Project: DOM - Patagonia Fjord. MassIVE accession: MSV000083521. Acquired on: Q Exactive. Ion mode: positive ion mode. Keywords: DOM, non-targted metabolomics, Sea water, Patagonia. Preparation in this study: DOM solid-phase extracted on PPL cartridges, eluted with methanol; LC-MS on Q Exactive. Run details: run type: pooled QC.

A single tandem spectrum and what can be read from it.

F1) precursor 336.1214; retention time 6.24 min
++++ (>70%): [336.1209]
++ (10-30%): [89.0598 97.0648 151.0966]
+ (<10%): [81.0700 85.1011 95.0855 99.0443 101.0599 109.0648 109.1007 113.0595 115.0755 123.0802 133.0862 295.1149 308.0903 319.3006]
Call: Neutral losses: C2H4 to 308.0903. Formula: undetermined. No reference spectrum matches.
